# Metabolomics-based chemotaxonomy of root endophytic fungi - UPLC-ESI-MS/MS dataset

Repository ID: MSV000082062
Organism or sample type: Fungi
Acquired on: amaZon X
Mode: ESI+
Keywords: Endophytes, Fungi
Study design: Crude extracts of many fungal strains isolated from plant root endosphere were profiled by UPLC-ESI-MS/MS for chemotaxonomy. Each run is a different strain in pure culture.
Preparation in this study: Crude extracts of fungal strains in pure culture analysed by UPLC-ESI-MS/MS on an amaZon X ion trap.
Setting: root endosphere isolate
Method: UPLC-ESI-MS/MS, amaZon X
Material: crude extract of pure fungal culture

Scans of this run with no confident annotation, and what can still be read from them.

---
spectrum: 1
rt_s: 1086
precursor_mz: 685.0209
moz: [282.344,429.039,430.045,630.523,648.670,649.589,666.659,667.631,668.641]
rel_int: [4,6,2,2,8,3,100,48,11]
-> Reads as inorganic or metal-containing ion. (p = 0.80)

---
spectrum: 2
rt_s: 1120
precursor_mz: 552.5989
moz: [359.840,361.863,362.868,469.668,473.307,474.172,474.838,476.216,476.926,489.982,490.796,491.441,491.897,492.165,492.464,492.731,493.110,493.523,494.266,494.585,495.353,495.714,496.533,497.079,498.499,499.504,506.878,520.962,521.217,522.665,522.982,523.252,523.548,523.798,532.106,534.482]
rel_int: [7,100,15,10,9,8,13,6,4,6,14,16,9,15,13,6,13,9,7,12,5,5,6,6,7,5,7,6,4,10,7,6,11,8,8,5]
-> Reads as inorganic or metal-containing ion. (p = 0.65)

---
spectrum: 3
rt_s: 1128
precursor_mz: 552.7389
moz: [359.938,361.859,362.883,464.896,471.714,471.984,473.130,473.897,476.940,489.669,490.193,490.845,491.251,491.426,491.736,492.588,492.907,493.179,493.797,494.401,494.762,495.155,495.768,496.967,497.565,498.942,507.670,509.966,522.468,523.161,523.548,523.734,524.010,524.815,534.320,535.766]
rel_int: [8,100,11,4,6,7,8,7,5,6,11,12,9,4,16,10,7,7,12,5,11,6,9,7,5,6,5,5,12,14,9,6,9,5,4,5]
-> Reads as inorganic or metal-containing ion. (p = 0.65)

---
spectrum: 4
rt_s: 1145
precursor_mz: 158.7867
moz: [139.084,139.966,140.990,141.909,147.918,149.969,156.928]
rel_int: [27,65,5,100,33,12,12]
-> Reads as inorganic or metal-containing ion. (p = 0.65)
